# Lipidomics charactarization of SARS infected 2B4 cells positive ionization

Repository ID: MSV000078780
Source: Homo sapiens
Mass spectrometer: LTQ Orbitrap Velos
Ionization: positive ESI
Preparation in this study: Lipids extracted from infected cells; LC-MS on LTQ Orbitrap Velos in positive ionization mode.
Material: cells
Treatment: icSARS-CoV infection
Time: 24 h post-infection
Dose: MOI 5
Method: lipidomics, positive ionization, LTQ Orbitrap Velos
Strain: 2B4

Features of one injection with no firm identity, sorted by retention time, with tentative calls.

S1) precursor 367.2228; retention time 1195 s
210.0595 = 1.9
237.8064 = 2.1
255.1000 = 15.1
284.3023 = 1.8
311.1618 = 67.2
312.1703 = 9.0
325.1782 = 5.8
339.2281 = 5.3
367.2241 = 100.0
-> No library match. Formula candidates: C24H31O3+ (83% of fragment height). If C24H31O3+: fragment formulas: 339.2281 C23H31O2+, 325.1782 C21H25O3+, 311.1618 C20H23O3+, 255.1000 C16H15O3+. Neutral losses: C4H8 to 311.1618.

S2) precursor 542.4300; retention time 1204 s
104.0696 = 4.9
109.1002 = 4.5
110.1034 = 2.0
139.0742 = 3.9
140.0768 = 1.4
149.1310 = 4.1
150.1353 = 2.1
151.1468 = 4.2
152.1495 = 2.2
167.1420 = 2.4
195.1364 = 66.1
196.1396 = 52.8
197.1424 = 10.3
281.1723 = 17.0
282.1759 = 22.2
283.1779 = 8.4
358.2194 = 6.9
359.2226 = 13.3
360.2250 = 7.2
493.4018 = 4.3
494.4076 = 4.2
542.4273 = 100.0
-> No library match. Formula: undetermined. Low-mass fragments fit 151.1468 C11H19+, 149.1310 C11H17+, 109.1002 C8H13+, 104.0696 C4H10NO2+.

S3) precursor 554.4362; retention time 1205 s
293.1612 = 5.9 C16H23NO4+•
295.1877 = 54.5 C17H27O4+
359.8015 = 5.1
372.2340 = 52.3 C19H34NO6+
466.7097 = 5.1
554.4375 = 100.0 C32H60NO6+ precursor
-> Tentative composition C32H60NO6+. This scan alone may not settle the call.

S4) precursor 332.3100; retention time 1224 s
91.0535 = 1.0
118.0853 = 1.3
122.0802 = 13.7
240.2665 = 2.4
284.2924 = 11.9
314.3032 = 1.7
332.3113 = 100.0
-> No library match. Formula: undetermined. Low-mass fragments fit 122.0802 C4H12NO3+, 118.0853 C5H12NO2+, 91.0535 C7H7+.

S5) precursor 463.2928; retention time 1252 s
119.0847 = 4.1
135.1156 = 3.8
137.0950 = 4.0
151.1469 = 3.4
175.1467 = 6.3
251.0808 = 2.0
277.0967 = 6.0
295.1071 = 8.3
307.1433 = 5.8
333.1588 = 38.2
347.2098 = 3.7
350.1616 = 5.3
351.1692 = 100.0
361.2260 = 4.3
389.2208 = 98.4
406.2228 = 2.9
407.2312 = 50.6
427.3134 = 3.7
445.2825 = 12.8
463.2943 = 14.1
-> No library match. Formula candidates: C27H44O4P+ (97% of fragment height). Neutral losses: H2O to 445.2825, C4H8 to 407.2312.

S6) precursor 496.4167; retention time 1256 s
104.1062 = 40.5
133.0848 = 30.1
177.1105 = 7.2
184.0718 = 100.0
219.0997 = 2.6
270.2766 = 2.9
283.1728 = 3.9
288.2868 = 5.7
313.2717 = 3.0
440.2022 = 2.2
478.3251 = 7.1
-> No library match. Formula: undetermined. Low-mass fragments fit 133.0848 C6H13O3+, 104.1062 C5H14NO+. Possible markers: 133.0848 (polyethylene glycol unit), 104.1062 (choline).

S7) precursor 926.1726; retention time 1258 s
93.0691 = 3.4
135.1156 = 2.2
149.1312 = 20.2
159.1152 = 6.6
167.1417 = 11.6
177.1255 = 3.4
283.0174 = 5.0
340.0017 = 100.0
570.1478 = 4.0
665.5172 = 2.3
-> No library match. Formula: undetermined. Low-mass fragments fit 167.1417 C11H19O+, 159.1152 C12H15+, 149.1312 C11H17+.

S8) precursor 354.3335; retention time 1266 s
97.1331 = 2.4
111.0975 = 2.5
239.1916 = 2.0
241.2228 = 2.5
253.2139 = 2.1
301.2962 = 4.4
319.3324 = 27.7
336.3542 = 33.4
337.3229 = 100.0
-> Tentative composition C22H44NO2+. Much of the strong signal is not assigned to this ion.

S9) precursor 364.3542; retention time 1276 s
95.0849 = 24.9 C7H11+
97.1005 = 17.6 C7H13+
109.1003 = 21.8 C8H13+
111.1159 = 9.9 C8H15+
114.0904 = 10.3 C6H12NO+
121.1002 = 13.4 C9H13+
123.1159 = 17.6 C9H15+
128.1062 = 9.3 C7H14NO+
135.1157 = 15.3 C10H15+
137.1311 = 10.6 C10H17+
147.1155 = 9.8 C11H15+
220.1757 = 16.4
251.0446 = 52.0
252.0481 = 70.3
266.2819 = 25.0 C18H36N+
307.1067 = 18.3
308.1100 = 80.4
327.2266 = 12.3
328.2298 = 47.1
329.3172 = 66.6 C24H41+
347.3277 = 100.0 C24H43O+
364.3539 = 80.6 C24H46NO+ precursor
-> A weak lead: FA 24:2 amide, C24H45NO, [M+H]+.

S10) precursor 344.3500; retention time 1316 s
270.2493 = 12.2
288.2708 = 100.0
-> Composition C21H46NO2+; not identified further. This scan alone may not settle the call. Much of the strong signal is not assigned to this ion.

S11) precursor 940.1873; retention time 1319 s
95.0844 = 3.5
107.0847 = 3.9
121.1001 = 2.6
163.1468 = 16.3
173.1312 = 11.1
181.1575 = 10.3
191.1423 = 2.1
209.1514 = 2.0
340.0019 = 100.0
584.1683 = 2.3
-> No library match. Formula: undetermined. Low-mass fragments fit 173.1312 C13H17+, 163.1468 C12H19+.

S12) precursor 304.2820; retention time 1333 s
91.0536 = 1.2 C7H7+
118.0853 = 1.9 C5H12NO2+
122.0802 = 11.7 C4H12NO3+
256.2614 = 24.0 C16H34NO+
286.2712 = 2.3 C17H36NO2+
304.2819 = 100.0 C17H38NO3+ precursor
-> [M+H]+ of C17H37NO3; a weak lead is N,N-bis(2-hydroxyethyl)tridecan-1-amine oxide, CCCCCCCCCCCCC[N+]([O-])(CCO)CCO or something close to it. Class: Organonitrogen compounds.
Possible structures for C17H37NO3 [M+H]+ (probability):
  N,N-bis(2-hydroxyethyl)tridecan-1-amine oxide, CCCCCCCCCCCCC[N+]([O-])(CCO)CCO, p=0.40
  other, p=0.60

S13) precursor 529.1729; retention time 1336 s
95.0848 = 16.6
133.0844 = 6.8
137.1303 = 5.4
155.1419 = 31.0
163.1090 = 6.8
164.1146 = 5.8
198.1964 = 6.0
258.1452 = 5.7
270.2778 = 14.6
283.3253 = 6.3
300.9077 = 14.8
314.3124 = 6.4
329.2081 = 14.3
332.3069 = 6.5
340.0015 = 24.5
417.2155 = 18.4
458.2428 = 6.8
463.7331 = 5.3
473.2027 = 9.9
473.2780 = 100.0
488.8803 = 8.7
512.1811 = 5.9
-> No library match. Formula: undetermined. Low-mass fragments fit 155.1419 C10H19O+, 95.0848 C7H11+.

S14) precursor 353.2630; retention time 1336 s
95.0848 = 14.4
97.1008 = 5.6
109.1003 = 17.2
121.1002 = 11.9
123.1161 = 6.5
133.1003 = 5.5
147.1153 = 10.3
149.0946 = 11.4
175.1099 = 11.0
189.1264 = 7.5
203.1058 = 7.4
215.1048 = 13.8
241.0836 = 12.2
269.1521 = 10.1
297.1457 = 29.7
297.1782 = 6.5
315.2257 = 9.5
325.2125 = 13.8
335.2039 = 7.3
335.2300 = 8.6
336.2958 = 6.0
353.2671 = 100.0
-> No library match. Formula: undetermined. Low-mass fragments fit 147.1153 C11H15+, 133.1003 C10H13+, 123.1161 C9H15+, 121.1002 C9H13+, 109.1003 C8H13+, 97.1008 C7H13+, 95.0848 C7H11+.

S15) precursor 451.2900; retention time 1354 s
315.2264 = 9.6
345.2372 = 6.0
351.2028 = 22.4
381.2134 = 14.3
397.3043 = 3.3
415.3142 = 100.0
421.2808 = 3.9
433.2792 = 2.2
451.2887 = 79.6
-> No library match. Formula candidates: C22H44ClN2O5+ (100% of fragment height). Neutral losses: HCl to 415.3142.

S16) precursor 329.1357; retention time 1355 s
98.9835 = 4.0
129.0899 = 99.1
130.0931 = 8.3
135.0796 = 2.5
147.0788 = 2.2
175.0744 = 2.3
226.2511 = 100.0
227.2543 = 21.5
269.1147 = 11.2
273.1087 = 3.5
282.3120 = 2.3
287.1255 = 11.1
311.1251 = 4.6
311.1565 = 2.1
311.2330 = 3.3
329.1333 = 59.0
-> Tentative composition C19H21O5+. This scan alone may not settle the call.

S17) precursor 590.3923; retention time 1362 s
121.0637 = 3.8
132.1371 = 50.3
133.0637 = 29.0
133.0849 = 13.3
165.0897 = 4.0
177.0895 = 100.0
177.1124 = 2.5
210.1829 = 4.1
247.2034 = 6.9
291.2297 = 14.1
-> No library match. Formula: undetermined. Low-mass fragments fit 133.0849 C6H13O3+, 132.1371 C7H18NO+.

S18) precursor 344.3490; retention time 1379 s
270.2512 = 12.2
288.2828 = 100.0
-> Composition C21H46NO2+; not identified further. This scan alone may not settle the call. Much of the strong signal is not assigned to this ion.

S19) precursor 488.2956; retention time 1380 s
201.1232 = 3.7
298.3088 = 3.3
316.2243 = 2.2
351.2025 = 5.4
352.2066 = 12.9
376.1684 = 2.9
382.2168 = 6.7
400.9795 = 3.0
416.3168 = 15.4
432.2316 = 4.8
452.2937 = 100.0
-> Tentative composition C28H42NO6+. This scan alone may not settle the call. Much of the strong signal is not assigned to this ion.

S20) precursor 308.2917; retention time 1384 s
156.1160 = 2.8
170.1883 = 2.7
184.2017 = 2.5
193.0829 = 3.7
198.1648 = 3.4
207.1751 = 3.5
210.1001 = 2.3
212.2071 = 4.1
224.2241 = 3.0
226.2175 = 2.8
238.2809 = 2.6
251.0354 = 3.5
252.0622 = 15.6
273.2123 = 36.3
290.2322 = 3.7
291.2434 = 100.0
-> Composition C20H38NO+; not identified further. This scan alone may not settle the call. Much of the strong signal is not assigned to this ion.

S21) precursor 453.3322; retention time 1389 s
109.1005 = 3.6
139.0742 = 2.7
149.1313 = 2.6
151.1469 = 3.8
167.1419 = 3.3
195.1365 = 9.7 C12H19O2+
257.1512 = 3.1
271.2034 = 2.7
311.1980 = 10.3 C21H27O2+
313.2139 = 2.7
315.2267 = 2.6
341.2083 = 3.4
351.2032 = 2.1
352.2064 = 5.7
353.2001 = 14.4
367.2600 = 100.0 C25H35O2+
382.2167 = 4.5
383.2106 = 9.6
397.2720 = 2.8
415.3145 = 14.9
416.3176 = 8.3
-> Tentative composition C30H45O3+.

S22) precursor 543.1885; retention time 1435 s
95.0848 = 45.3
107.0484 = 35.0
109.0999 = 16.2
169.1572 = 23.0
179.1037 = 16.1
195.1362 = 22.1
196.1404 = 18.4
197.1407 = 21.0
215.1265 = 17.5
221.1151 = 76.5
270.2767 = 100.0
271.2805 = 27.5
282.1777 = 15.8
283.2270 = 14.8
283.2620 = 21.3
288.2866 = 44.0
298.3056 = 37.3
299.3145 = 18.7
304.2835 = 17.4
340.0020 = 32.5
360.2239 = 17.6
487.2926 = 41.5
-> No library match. Formula: undetermined. Low-mass fragments fit 169.1572 C11H21O+, 109.0999 C8H13+, 107.0484 C7H7O+, 95.0848 C7H11+.
